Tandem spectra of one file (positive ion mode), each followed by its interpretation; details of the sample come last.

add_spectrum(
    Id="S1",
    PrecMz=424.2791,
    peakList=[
    (95.089, 148),
    (109.101, 195, "C8H13+"),
    (111.086, 98),
    (114.067, 885),
    (139.113, 479),
    (145.108, 113),
    (151.113, 258),
    (153.129, 89),
    (155.105, 163),
    (165.131, 156),
    (169.088, 92),
    (173.117, 100, "C9H17O3+"),
    (179.108, 151),
    (185.134, 99),
    (193.120, 226),
    (209.117, 145, "C12H17O3+"),
    (211.135, 287),
    (223.127, 108),
    (227.141, 122),
    (275.206, 227),
    (293.210, 999, "C18H29O3+"),
    (294.215, 124),
    (311.222, 294),
    (351.223, 135),
    (351.239, 135),
    (369.240, 166, "C24H33O3+ (C3H5N lost)"),
    (371.251, 113),
    (387.221, 90)
]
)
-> Best ion formula, uncertain: C27H38NO3+. A better scan would help confirm this. Retention time: 260 s.

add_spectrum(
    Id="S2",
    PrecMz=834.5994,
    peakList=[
    (146.984, 999, "C4H4O4P+"),
    (165.001, 85),
    (184.075, 388, "C12H10NO+"),
    (329.245, 67, "C22H33O2+"),
    (336.932, 62),
    (341.300, 70),
    (626.547, 83),
    (627.540, 129),
    (629.555, 126, "C41H73O4+"),
    (649.465, 68),
    (649.523, 243, "C43H69O4+"),
    (650.516, 158, "C42H68NO4+"),
    (651.524, 370),
    (652.517, 196),
    (770.571, 64, "C43H81NO8P+ (C5H4 lost)"),
    (773.487, 165),
    (773.530, 141),
    (774.503, 110),
    (775.467, 68),
    (775.515, 120),
    (775.560, 142, "C46H80O7P+ (C2H5NO lost)"),
    (776.516, 135, "C44H75NO8P+ (C4H10 lost)"),
    (782.570, 71, "C44H81NO8P+ (C4H4 lost)"),
    (808.525, 77),
    (830.624, 65),
    (831.617, 67),
    (832.570, 199),
    (834.593, 206, "precursor")
]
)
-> Best ion formula, uncertain: C48H85NO8P+. Retention time: 611 s.

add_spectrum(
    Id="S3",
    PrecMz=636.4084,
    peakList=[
    (119.089, 49),
    (141.022, 584),
    (149.134, 67),
    (159.029, 60, "C6H7O5+"),
    (161.136, 96),
    (163.150, 64),
    (175.149, 95, "C13H19+"),
    (177.166, 999),
    (178.167, 198),
    (184.075, 249, "C12H10NO+"),
    (187.150, 65),
    (189.164, 303, "C14H21+"),
    (191.144, 68, "C13H19O+"),
    (191.180, 66, "C14H23+"),
    (201.166, 153),
    (203.181, 259, "C15H23+"),
    (205.157, 58, "C14H21O+"),
    (207.174, 48, "C14H23O+"),
    (215.182, 85),
    (217.194, 51, "C16H25+"),
    (219.175, 96, "C15H23O+"),
    (245.190, 77, "C17H25O+"),
    (249.188, 58),
    (379.332, 89),
    (407.329, 193, "C29H43O+"),
    (408.336, 108),
    (425.342, 233, "C29H45O2+"),
    (426.342, 77)
]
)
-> Composition C35H58NO9+; not identified further. Retention time: 335 s.

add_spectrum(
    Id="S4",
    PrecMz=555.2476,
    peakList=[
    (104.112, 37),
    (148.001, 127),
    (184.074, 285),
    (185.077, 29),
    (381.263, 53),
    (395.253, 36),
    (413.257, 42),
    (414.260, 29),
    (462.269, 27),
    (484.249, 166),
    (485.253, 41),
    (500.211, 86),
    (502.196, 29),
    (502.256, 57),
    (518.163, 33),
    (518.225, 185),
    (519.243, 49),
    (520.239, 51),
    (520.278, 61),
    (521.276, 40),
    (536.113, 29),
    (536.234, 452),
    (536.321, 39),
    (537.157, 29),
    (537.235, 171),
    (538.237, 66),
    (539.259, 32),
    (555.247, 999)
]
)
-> Candidate ion formulas, none certain: C21H39N4O13+ 0.15. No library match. Retention time: 261 s.

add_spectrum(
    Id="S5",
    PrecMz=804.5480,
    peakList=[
    (146.984, 999, "C4H4O4P+"),
    (164.994, 50, "C4H6O5P+"),
    (226.947, 20),
    (263.234, 24),
    (465.236, 50),
    (469.272, 27),
    (603.529, 282),
    (604.526, 35),
    (621.486, 39),
    (623.502, 30),
    (625.516, 642),
    (626.523, 57, "C37H73NO4P+"),
    (749.514, 434, "C43H74O8P+ (C3H5N lost)"),
    (750.514, 51)
]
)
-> Best ion formula, uncertain: C46H79NO8P+. A better scan would help confirm this. Retention time: 670 s.

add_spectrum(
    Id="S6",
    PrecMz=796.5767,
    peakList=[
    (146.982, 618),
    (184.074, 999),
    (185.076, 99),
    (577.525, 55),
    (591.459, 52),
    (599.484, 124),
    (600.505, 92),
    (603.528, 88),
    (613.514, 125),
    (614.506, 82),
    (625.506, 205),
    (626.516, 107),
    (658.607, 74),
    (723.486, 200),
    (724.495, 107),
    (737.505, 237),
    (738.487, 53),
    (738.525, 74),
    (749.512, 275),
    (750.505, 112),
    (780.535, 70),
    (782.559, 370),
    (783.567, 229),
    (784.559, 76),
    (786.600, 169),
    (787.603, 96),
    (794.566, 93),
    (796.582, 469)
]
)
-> Likely formula C45H82NO8P ([M+H]+, ion C45H83NO8P+). Retention time: 726 s.

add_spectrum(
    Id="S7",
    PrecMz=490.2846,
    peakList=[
    (101.103, 51),
    (103.042, 999),
    (110.075, 71),
    (113.061, 59, "C6H9O2+"),
    (131.073, 116),
    (133.087, 351, "C6H13O3+"),
    (134.065, 75),
    (136.077, 89),
    (147.049, 191),
    (147.066, 158),
    (163.093, 58),
    (163.111, 55, "C11H15O+"),
    (175.096, 110, "C8H15O4+"),
    (177.109, 160),
    (187.129, 73),
    (187.154, 51),
    (195.113, 56),
    (203.084, 52, "C16H11+"),
    (219.123, 66, "C10H19O5+"),
    (226.042, 54),
    (235.117, 56, "C10H19O6+"),
    (308.049, 65),
    (348.242, 66),
    (371.172, 68),
    (385.141, 57),
    (386.155, 72),
    (437.237, 55, "C20H37O10+ (2 H2O + NH3 lost)"),
    (473.248, 75)
]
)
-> Best ion formula, uncertain: C20H44NO12+. A better scan would help confirm this. Retention time: 185 s.

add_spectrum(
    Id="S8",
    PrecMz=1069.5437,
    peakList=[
    (462.265, 999),
    (463.268, 226),
    (480.277, 445),
    (481.285, 213),
    (498.297, 164),
    (500.213, 845),
    (501.221, 332),
    (502.200, 135),
    (518.225, 381),
    (519.240, 131),
    (520.268, 246),
    (536.242, 162),
    (538.280, 636),
    (539.287, 172),
    (554.243, 865),
    (555.261, 345),
    (961.446, 228, "C44H78KN2O14S2+"),
    (961.488, 307),
    (962.484, 173, "C49H81KNO11S2+"),
    (979.470, 147),
    (997.488, 130, "C48H82KN2O13S2+ (C4H8O lost)"),
    (1015.520, 250),
    (1016.510, 165, "C49H87KNO14S2+ (C3H3N lost)"),
    (1033.525, 405, "C52H86KN2O12S2+ (2 H2O lost)"),
    (1034.520, 236),
    (1051.516, 214),
    (1051.555, 280),
    (1052.496, 139)
]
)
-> Best ion formula, uncertain: C52H90KN2O14S2+. This ion alone may not settle the call. Retention time: 256 s.

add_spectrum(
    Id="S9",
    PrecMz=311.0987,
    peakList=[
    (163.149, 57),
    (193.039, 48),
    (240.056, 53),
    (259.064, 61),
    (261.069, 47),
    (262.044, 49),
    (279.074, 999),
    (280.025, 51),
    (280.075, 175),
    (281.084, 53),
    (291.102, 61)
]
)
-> Losses from the precursor: CH4O to 279.074. No confident formula. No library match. Retention time: 10 s.

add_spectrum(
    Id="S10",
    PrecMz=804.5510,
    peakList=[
    (109.102, 28),
    (123.120, 25),
    (146.982, 999, "C2H5NaO4P+"),
    (164.993, 95),
    (184.075, 35),
    (226.951, 36),
    (263.237, 32),
    (267.263, 23),
    (443.254, 28),
    (465.239, 64),
    (467.227, 21),
    (506.363, 24),
    (602.521, 20),
    (603.370, 27),
    (603.529, 383),
    (604.498, 27),
    (604.533, 53),
    (621.451, 23),
    (621.487, 46),
    (623.483, 22),
    (624.472, 20),
    (625.510, 895),
    (626.503, 59),
    (747.482, 20),
    (749.356, 37),
    (749.509, 648),
    (750.493, 78)
]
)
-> Best ion formula, uncertain: C44H80NNaO8P+. Retention time: 716 s.

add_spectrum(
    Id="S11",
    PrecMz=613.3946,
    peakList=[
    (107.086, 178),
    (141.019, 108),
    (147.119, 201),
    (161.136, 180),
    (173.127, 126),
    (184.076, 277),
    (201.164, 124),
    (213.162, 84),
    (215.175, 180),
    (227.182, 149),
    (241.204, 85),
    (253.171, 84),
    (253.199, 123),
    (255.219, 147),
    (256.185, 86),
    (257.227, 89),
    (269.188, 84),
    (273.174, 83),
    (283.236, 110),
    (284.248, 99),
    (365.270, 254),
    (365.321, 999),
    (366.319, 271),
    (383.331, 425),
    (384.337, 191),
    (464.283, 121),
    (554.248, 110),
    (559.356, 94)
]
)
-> Composition C33H57O10+; not identified further. A better scan would help confirm this. Much of the strong signal is not assigned to this ion. Retention time: 316 s.

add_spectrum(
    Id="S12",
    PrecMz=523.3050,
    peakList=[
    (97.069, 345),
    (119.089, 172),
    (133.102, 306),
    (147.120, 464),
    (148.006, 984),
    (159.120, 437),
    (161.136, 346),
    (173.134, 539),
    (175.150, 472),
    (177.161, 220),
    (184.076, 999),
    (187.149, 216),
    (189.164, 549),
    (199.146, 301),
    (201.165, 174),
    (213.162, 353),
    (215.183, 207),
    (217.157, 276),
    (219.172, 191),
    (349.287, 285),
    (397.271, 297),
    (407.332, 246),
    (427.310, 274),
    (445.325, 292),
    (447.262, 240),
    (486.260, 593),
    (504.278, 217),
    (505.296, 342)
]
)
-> Losses from the precursor: H2O to 505.296. Small ions: 133.102 C10H13+. No confident formula. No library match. Retention time: 312 s.

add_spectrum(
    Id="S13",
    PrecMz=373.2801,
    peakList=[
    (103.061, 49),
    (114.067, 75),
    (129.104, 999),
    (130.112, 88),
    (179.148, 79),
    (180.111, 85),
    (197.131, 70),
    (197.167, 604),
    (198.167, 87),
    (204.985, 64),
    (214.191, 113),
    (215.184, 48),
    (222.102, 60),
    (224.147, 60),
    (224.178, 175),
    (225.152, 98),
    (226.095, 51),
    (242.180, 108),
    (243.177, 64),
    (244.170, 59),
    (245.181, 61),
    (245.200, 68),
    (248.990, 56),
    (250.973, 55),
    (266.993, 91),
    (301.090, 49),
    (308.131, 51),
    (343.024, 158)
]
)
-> Likely formula C18H36N4O4 ([M+H]+, ion C18H37N4O4+). Much of the strong signal is not assigned to this ion. Retention time: 208 s.

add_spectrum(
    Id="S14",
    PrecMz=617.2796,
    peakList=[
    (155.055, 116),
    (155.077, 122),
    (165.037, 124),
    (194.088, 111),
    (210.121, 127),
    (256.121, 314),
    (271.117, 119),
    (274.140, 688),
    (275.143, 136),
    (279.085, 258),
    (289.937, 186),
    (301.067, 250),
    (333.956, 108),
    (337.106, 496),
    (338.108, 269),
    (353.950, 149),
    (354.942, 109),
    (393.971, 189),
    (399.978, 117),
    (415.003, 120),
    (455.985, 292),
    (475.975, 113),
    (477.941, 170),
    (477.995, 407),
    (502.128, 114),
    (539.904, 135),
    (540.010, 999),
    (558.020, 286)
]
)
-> Best ion formula, uncertain: C25H41N6O12+. A better scan would help confirm this. Retention time: 159 s.

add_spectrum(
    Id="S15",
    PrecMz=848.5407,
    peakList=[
    (104.108, 47),
    (124.997, 42),
    (146.982, 428, "C2H5NaO4P+"),
    (164.999, 40),
    (184.075, 999, "C12H10NO+"),
    (185.066, 36),
    (186.085, 49),
    (263.240, 38),
    (328.870, 40),
    (443.278, 35),
    (478.314, 49),
    (502.328, 66),
    (575.490, 161),
    (576.515, 106),
    (597.410, 54),
    (597.479, 334),
    (598.482, 230),
    (599.500, 44),
    (721.476, 300),
    (722.459, 78),
    (723.444, 51),
    (723.476, 90),
    (747.514, 40),
    (780.384, 41),
    (780.551, 497),
    (781.479, 69),
    (781.549, 296),
    (782.546, 39)
]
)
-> Best ion formula, uncertain: C45H80NNaO10P+. This ion alone may not settle the call. Retention time: 408 s.

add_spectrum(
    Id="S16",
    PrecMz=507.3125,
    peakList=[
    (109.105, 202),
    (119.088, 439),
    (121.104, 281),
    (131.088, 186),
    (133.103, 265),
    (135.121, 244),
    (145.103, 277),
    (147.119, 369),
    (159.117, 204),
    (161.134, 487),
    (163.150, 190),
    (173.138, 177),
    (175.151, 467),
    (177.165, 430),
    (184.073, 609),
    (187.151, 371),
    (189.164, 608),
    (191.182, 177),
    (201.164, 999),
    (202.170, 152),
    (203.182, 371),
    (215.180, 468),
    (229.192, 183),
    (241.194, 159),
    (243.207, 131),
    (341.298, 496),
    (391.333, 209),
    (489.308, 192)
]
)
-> Small ions: 173.138 C7H17N4O+, 159.117 C12H15+. No confident formula. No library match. Retention time: 389 s.

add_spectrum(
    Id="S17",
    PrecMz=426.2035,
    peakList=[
    (110.075, 194),
    (120.086, 265),
    (130.064, 116, "C9H8N+"),
    (136.078, 91, "C5H14NOS+"),
    (158.099, 325, "C8H16NS+"),
    (171.150, 534),
    (175.092, 210),
    (184.078, 276, "C9H14NOS+"),
    (185.172, 123),
    (186.092, 322, "C12H12NO+"),
    (187.095, 122),
    (199.144, 349, "C10H19N2O2+"),
    (201.122, 88, "C9H17N2O3+"),
    (203.120, 999, "C9H19N2OS+"),
    (204.119, 155),
    (215.082, 128, "C12H11N2O2+"),
    (225.105, 115, "C11H17N2OS+"),
    (231.111, 140, "C13H15N2O2+"),
    (231.170, 150, "C11H23N2O3+"),
    (234.132, 159),
    (248.150, 122, "C11H22NO5+"),
    (267.115, 410, "C13H19N2O2S+"),
    (268.116, 95),
    (269.098, 107, "C17H17OS+"),
    (294.146, 148),
    (354.175, 87, "C18H28NO4S+ (C2H4N2O lost)"),
    (371.199, 338, "C18H31N2O4S+ (C2HNO lost)"),
    (372.208, 127)
]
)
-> Likely formula C20H31N3O5S ([M+H]+, ion C20H32N3O5S+). Likely class: Polypeptides. A better scan would help confirm this. Retention time: 213 s.
Candidates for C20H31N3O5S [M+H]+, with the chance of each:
- CC(C)CC(NC(=O)C(Cc1ccccc1)NC(=O)C(N)CCS(C)=O)C(=O)O (in silico): 0.08
- CCC(C)C(NC(=O)C(Cc1ccccc1)NC(=O)C(N)CCS(C)=O)C(=O)O (in silico): 0.06
- not listed: 0.86

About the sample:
Source given for the study: animalia
Mass spectrometer: maXis
Preparation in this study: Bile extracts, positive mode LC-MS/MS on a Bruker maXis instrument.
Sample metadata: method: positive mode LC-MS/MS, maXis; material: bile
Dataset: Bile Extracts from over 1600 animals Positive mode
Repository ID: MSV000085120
